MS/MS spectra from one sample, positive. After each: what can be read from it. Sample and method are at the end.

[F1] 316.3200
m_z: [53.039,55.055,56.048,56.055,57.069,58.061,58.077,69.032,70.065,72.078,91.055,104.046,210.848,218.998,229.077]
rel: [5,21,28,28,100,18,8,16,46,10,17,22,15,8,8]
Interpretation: Tentative composition C19H42NO2+. Elutes at 2.4 min.
Peak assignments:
- 53.039 = C4H5+
- 55.055 = C4H7+
- 56.048 = C3H6N+
- 57.069 = C4H9+
- 69.032 = C4H5O+
- 70.065 = C4H8N+
Structure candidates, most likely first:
- 17% 3-[3-hydroxypropyl(tridecyl)amino]propan-1-ol, CCCCCCCCCCCCCN(CCCO)CCCO as [M+H]+
- 5% Isopropyl palmitate, CCCCCCCCCCCCCCCC(=O)OC(C)C as [M+NH4]+
- 78% not listed

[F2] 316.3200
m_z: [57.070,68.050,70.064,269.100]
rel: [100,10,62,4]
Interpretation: Composition C19H42NO2+; not identified further. A better scan would help confirm this. Elutes at 2.4 min.
Peak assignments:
- 57.070 = C4H9+
- 68.050 = C4H6N+
- 70.064 = C4H8N+
Structure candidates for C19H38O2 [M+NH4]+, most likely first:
- 30% Methyl stearate, CCCCCCCCCCCCCCCCCC(=O)OC
- 3% octyl undecanoate, CCCCCCCCCCC(=O)OCCCCCCCC
- 67% not listed

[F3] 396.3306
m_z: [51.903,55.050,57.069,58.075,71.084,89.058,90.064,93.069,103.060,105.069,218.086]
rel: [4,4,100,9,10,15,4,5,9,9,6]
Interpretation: Tentative composition C20H46NO6+. Elutes at 2.4 min.
Peak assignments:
- 57.069 = C4H9+
- 71.084 = C5H11+
- 89.058 = C4H9O2+
- 93.069 = C7H9+
- 105.069 = C8H9+
Structure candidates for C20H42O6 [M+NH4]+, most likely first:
- 16% 2-[2-[2-[2-(2-decoxyethoxy)ethoxy]ethoxy]ethoxy]ethanol, CCCCCCCCCCOCCOCCOCCOCCOCCO
- 6% CCCCC(CC)CCCOCCOCCOCCOCCOCCO
- 4% CCCCCCC(C)CCOCCOCCOCCOCCOCCO
- 74% not listed

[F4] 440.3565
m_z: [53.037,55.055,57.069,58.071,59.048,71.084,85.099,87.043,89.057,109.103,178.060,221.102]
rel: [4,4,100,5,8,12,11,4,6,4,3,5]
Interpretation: C22H50NO7+; most likely C22H46O7 as [M+NH4]+. No structure assigned. Elutes at 2.4 min.
Peak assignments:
- 57.069 = C4H9+
- 59.048 = C3H7O+
- 71.084 = C5H11+
- 87.043 = C4H7O2+
- 221.102 = C9H17O6+
Structure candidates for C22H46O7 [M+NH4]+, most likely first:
- 50% CCCCCCCCCCOCCOCCOCCOCCOCCOCCO
- 50% not listed

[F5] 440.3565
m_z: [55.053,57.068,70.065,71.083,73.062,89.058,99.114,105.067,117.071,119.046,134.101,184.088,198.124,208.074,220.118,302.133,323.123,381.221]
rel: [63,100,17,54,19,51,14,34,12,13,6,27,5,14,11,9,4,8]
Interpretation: [M+NH4]+ of C22H46O7; a weak lead is CCCCCCCCCCOCCOCCOCCOCCOCCOCCO or something close to it. Elutes at 2.4 min.

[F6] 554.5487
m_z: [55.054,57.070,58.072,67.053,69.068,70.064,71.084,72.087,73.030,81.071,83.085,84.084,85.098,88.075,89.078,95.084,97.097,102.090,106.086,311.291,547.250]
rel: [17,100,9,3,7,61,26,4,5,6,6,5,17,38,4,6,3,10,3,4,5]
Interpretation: Tentative composition C35H72NO3+. Elutes at 2.5 min.
Peak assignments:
- 55.054 = C4H7+
- 57.070 = C4H9+
- 69.068 = C5H9+
- 71.084 = C5H11+
- 73.030 = C3H5O2+
- 81.071 = C6H9+
- 83.085 = C6H11+
- 95.084 = C7H11+
- 311.291 = C20H39O2+

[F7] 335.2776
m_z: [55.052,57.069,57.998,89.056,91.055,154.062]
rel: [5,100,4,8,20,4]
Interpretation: C18H39O5+; most likely C18H38O5 as [M+H]+. No structure assigned. Class: Organooxygen compounds. A better scan would help confirm this. Elutes at 2.4 min.
Peak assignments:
- 55.052 = C4H7+
- 57.069 = C4H9+
- 91.055 = C7H7+
Structure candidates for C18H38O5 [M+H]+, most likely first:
- 42% 2-[2-[2-(2-decoxyethoxy)ethoxy]ethoxy]ethanol, CCCCCCCCCCOCCOCCOCCOCCO
- 5% 2-[2-[2-[2-(3-methylnonoxy)ethoxy]ethoxy]ethoxy]ethanol, CCCCCCC(C)CCOCCOCCOCCOCCO
- 53% not listed

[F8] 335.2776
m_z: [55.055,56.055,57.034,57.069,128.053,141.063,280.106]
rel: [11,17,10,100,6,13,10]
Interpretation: C18H39O5+; most likely C18H38O5 as [M+H]+. No structure assigned. A better scan would help confirm this. Elutes at 2.4 min.
Peak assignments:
- 55.055 = C4H7+
- 57.034 = C3H5O+
- 57.069 = C4H9+
Structure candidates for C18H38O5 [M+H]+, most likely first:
- 42% 2-[2-[2-(2-decoxyethoxy)ethoxy]ethoxy]ethanol, CCCCCCCCCCOCCOCCOCCOCCO
- 5% 2-[2-[2-[2-(3-methylnonoxy)ethoxy]ethoxy]ethoxy]ethanol, CCCCCCC(C)CCOCCOCCOCCOCCO
- 53% not listed

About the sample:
Source: Antarctic bacteria
Acquired on: Agilent QTOF
Study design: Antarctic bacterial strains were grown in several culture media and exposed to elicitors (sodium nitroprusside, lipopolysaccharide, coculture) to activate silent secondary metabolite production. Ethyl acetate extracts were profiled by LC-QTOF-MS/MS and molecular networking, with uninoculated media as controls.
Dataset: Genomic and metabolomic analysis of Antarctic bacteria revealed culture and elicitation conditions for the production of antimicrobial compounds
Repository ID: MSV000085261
